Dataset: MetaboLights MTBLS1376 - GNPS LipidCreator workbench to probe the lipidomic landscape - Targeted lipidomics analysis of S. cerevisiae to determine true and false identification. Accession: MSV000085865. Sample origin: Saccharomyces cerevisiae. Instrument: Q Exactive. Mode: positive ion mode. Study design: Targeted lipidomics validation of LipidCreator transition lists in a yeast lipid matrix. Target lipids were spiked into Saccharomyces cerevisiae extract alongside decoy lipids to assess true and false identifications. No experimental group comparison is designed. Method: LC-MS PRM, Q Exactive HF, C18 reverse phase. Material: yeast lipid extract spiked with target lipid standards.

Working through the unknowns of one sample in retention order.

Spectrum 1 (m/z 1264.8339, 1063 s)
[505.425,999] <C32H57O4+>
[491.409,993] <C31H55O4+>
[211.940,141]
[211.951,108]
[655.494,98]
[211.905,89]
[883.573,70] <C48H84O12P+>
[519.311,69] <C33H43O5+>
[211.924,55]
[939.631,54]
ID: Tentatively the lipid CL 57:4 (C66H120O17P2, [M+NH4]+). (p = 0.62)

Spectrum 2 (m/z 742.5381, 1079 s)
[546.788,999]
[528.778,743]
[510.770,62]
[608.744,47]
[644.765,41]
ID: Best ion formula, uncertain: C41H77NO8P+. This scan alone may not settle the call. Some main peaks are unassigned, so the spectrum may be mixed.

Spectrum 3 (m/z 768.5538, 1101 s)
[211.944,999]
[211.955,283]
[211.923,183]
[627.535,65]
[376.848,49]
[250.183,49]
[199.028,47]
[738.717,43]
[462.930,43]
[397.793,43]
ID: Best ion formula, uncertain: C43H79NO8P+. Some main peaks are unassigned, so the spectrum may be mixed.

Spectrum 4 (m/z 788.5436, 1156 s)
[184.073,999] <C5H15NO4P+>
[211.947,477]
[211.934,247]
ID: Ion C42H79NO10P+, likely [M+H]+ of C42H78NO10P; structure open. Class: Glycerophospholipids. (p = 0.81)

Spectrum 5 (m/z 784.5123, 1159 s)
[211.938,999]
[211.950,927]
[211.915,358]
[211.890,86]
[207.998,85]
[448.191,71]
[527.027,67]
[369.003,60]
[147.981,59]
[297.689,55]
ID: Best ion formula, uncertain: C42H75NO10P+. This spectrum alone may not be enough to confirm it. Some main peaks are unassigned, so the spectrum may be mixed.

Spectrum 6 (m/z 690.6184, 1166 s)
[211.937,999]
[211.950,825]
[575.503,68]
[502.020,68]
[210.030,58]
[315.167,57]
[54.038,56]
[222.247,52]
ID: Reads as inorganic or metal-containing ion. This scan alone may not settle the call. (p = 0.78)

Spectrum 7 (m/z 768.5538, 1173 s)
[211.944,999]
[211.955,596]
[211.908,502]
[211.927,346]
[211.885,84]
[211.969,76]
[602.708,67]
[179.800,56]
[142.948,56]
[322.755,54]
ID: Best ion formula, uncertain: C43H79NO8P+. Some main peaks are unassigned, so the spectrum may be mixed.

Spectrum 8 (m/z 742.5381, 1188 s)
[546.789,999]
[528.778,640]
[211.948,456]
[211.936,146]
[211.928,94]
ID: Best ion formula, uncertain: C41H77NO8P+. This scan alone may not settle the call. Some main peaks are unassigned, so the spectrum may be mixed.

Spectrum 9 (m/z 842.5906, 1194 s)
[184.073,999] <C5H15NO4P+>
[211.940,275]
[185.077,133]
[211.953,120]
[211.919,52]
ID: Ion C46H85NO10P+, likely [M+H]+ of C46H84NO10P; structure open. (p = 0.73)

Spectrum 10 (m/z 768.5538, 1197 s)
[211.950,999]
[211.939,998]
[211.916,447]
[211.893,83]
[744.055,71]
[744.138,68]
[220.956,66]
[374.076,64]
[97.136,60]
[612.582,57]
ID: Best ion formula, uncertain: C43H79NO8P+. This scan alone may not settle the call. Some main peaks are unassigned, so the spectrum may be mixed.

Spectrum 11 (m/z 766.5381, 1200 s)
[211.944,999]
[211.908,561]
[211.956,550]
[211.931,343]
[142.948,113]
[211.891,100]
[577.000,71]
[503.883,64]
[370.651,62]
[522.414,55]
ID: Best ion formula, uncertain: C43H77NO8P+. This scan alone may not settle the call. Some main peaks are unassigned, so the spectrum may be mixed.

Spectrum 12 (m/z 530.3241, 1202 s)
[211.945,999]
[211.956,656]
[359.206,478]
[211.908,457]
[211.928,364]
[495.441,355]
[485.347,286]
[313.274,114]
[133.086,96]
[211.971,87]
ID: Small ions: 133.086 C6H13O3+. No confident formula. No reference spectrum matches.

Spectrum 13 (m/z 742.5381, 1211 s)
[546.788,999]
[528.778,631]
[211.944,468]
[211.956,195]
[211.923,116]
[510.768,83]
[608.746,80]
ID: Best ion formula, uncertain: C41H77NO8P+. This spectrum alone may not be enough to confirm it. Some main peaks are unassigned, so the spectrum may be mixed.

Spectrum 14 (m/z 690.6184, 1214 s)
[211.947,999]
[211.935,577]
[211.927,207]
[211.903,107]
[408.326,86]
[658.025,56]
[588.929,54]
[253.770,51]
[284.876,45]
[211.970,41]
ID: Reads as inorganic or metal-containing ion. (p = 0.80)

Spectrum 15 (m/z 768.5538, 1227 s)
[467.373,999] <C28H51O5+>
[495.404,769] <C30H55O5+>
[579.535,425] <C37H71O4+ (C6H8NO4P lost)>
[712.816,150]
[712.887,92]
[387.145,55]
[507.365,55]
[135.105,54]
[388.838,52]
[77.075,51]
ID: Best ion formula, uncertain: C43H79NO8P+. This scan alone may not settle the call. (p = 0.73)

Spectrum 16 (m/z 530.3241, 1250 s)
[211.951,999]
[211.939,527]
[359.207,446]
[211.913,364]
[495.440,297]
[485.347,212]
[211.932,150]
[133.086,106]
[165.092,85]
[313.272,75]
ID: Small ions: 165.092 C10H13O2+, 133.086 C6H13O3+. No confident formula. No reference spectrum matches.

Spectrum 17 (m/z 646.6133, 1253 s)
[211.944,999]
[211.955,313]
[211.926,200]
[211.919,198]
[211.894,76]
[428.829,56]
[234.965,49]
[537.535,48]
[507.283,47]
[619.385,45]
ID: Reads as inorganic or metal-containing ion. This scan alone may not settle the call. (p = 0.78)

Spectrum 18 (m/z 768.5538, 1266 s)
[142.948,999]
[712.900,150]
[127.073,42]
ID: Best ion formula, uncertain: C43H79NO8P+. Some main peaks are unassigned, so the spectrum may be mixed.

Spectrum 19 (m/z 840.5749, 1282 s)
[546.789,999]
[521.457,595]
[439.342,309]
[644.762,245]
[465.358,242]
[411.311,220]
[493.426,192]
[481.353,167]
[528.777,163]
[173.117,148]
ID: Small ions: 173.117 C9H17O3+. No confident formula. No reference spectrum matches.

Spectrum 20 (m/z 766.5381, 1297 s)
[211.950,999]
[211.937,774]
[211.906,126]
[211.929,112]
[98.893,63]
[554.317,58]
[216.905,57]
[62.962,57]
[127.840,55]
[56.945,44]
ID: Best ion formula, uncertain: C43H77NO8P+. This spectrum alone may not be enough to confirm it. Some main peaks are unassigned, so the spectrum may be mixed.

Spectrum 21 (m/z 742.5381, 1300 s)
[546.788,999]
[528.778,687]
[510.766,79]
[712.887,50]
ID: Best ion formula, uncertain: C41H77NO8P+. This spectrum alone may not be enough to confirm it. Some main peaks are unassigned, so the spectrum may be mixed.

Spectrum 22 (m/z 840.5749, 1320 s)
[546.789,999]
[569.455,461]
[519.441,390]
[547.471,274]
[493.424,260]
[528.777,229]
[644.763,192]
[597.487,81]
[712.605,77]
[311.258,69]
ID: Best ion formula, uncertain: C46H83NO10P+. This scan alone may not settle the call. Some main peaks are unassigned, so the spectrum may be mixed.

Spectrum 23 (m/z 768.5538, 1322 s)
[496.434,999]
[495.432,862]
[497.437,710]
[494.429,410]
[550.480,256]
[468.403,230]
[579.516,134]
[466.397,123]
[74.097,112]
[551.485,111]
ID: Best ion formula, uncertain: C43H79NO8P+.

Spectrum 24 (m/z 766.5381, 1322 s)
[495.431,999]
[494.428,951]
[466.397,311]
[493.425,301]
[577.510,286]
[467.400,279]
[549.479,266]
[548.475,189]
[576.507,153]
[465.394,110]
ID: Best ion formula, uncertain: C43H77NO8P+.

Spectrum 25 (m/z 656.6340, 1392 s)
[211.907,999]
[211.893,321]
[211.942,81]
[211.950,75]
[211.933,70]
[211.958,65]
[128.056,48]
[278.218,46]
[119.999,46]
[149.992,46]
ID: Reads as inorganic or metal-containing ion. (p = 0.65)

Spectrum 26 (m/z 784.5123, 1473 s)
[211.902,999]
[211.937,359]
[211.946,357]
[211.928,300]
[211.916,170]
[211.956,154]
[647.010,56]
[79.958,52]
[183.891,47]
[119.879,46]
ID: Best ion formula, uncertain: C42H75NO10P+. Some main peaks are unassigned, so the spectrum may be mixed.

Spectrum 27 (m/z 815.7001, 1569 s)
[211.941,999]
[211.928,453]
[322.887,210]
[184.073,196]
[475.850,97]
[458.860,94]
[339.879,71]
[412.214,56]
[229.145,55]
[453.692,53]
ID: Best ion formula, uncertain: C47H96N2O6P+. This scan alone may not settle the call. Some main peaks are unassigned, so the spectrum may be mixed.

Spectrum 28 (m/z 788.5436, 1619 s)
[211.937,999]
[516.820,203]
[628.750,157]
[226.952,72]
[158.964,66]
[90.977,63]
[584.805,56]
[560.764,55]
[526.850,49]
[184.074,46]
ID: Best ion formula, uncertain: C42H79NO10P+. This spectrum alone may not be enough to confirm it.
